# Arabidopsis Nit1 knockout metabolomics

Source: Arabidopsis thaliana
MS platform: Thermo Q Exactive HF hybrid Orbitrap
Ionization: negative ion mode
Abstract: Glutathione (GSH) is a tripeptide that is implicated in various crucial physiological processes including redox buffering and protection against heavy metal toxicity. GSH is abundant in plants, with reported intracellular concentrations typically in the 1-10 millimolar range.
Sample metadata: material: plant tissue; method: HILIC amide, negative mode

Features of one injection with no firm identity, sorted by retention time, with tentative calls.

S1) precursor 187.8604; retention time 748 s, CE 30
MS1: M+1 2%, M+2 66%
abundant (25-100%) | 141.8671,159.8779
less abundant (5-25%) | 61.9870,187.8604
Reads as inorganic or metal-containing ion. Confidence 0.80.

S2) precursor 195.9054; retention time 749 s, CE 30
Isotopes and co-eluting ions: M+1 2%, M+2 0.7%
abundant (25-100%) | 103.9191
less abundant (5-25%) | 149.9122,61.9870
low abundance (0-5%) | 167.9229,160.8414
Reads as inorganic or metal-containing ion. Confidence 0.80.

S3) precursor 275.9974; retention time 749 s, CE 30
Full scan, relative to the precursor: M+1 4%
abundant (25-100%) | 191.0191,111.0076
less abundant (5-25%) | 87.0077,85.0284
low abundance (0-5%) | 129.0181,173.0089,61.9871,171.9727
Small ions: 111.0076 C5H3O3-, 87.0077 C3H3O3-.

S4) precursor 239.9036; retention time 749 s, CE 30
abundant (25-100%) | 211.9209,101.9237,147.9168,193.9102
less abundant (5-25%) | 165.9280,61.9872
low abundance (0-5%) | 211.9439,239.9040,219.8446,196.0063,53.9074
Reads as inorganic or metal-containing ion. Confidence 0.80.

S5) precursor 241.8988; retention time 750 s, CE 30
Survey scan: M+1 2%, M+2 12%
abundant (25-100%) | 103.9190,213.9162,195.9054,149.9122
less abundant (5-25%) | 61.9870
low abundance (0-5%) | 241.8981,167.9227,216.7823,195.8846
Reads as inorganic or metal-containing ion. Confidence 0.80.

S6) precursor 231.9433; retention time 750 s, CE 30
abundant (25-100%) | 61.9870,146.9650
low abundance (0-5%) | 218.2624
Reads as salt cluster ion (N3O9Na2-). Confidence 0.97.

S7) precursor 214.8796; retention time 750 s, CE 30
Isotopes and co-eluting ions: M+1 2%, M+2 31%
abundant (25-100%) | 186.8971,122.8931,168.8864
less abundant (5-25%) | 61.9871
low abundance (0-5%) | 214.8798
Reads as inorganic or metal-containing ion. Confidence 0.80.

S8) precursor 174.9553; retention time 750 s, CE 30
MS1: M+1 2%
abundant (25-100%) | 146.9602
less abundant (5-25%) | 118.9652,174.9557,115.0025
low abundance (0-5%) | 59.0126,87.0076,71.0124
Reads as inorganic or metal-containing ion. Confidence 0.80.

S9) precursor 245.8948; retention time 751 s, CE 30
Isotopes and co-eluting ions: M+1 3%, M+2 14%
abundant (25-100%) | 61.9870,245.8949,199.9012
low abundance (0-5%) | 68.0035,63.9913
Reads as inorganic or metal-containing ion. This scan alone may not settle the call. Confidence 0.78.

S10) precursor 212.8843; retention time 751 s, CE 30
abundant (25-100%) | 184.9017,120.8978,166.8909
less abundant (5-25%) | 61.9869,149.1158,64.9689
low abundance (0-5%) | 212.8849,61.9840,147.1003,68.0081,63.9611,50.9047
Reads as inorganic or metal-containing ion. Confidence 0.80.

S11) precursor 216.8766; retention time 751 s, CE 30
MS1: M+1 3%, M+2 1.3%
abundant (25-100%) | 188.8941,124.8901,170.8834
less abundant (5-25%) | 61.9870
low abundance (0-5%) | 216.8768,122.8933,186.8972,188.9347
Reads as inorganic or metal-containing ion. Confidence 0.80.

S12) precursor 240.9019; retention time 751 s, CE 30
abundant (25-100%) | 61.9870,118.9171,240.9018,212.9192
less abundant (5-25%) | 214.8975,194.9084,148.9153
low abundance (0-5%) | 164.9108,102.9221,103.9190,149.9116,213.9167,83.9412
Reads as inorganic or metal-containing ion. Confidence 0.80.

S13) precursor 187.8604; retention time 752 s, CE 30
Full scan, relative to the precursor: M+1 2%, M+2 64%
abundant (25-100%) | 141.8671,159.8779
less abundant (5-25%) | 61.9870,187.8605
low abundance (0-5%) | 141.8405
Reads as inorganic or metal-containing ion. Confidence 0.80.

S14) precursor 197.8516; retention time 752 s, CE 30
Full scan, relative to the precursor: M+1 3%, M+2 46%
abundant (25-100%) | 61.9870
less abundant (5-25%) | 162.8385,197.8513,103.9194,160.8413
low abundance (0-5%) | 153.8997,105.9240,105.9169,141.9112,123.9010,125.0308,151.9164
Reads as inorganic or metal-containing ion. Confidence 0.80.

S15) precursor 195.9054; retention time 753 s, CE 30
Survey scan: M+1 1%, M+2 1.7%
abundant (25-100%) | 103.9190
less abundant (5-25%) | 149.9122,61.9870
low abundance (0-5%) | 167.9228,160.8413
Reads as inorganic or metal-containing ion. Confidence 0.80.

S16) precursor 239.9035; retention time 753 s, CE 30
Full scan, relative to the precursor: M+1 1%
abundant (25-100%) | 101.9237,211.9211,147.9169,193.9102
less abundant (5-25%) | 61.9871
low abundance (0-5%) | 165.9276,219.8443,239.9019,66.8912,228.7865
Reads as inorganic or metal-containing ion. Confidence 0.80.

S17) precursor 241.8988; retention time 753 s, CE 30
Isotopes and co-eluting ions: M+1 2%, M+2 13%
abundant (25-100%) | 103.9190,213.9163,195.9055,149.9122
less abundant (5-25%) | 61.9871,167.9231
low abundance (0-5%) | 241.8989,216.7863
Reads as inorganic or metal-containing ion. Confidence 0.80.

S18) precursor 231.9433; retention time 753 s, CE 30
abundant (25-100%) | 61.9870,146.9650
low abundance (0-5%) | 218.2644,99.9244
Reads as inorganic or metal-containing ion. Confidence 0.80.

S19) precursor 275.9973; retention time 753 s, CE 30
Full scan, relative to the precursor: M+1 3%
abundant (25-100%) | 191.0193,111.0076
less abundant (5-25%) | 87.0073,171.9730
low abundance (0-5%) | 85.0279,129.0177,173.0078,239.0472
Small ions: 111.0076 C5H3O3-, 87.0073 C3H3O3-.

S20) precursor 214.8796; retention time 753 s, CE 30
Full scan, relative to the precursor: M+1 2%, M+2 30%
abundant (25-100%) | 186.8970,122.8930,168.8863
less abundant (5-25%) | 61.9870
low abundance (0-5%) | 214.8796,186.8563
Reads as inorganic or metal-containing ion. Confidence 0.80.

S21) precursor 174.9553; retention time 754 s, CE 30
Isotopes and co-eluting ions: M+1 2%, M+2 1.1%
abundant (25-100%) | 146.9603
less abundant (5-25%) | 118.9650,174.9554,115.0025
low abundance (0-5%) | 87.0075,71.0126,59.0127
Reads as inorganic or metal-containing ion. Confidence 0.80.

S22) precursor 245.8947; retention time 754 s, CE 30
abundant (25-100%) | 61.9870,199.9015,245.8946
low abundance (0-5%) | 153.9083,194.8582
Reads as inorganic or metal-containing ion. This scan alone may not settle the call. Confidence 0.78.

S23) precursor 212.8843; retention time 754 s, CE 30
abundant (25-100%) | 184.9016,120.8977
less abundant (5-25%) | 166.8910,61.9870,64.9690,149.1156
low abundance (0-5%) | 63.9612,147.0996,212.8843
Reads as inorganic or metal-containing ion. Confidence 0.80.

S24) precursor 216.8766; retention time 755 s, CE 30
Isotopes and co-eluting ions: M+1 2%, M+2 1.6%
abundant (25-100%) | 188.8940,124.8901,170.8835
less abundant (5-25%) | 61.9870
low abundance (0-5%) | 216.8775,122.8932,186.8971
Reads as inorganic or metal-containing ion. Confidence 0.80.

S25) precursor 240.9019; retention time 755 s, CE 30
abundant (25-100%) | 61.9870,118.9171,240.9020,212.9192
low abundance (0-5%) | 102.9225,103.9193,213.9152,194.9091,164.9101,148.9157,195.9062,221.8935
Reads as inorganic or metal-containing ion. Confidence 0.80.

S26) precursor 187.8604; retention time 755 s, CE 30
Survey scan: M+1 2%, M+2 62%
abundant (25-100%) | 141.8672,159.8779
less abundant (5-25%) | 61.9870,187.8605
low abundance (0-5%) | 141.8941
Reads as inorganic or metal-containing ion. Confidence 0.80.

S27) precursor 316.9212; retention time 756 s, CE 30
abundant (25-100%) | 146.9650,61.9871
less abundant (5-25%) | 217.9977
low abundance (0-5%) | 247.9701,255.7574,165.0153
Reads as salt cluster ion (N4O12Na3-). Confidence 0.88.

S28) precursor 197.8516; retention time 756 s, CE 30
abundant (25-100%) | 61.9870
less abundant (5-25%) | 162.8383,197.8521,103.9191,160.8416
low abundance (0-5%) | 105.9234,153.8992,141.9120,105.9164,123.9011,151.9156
Reads as inorganic or metal-containing ion. Confidence 0.80.

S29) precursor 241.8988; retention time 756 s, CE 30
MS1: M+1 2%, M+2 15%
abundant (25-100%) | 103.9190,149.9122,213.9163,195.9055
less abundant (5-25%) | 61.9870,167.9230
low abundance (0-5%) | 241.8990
Reads as inorganic or metal-containing ion. Confidence 0.80.
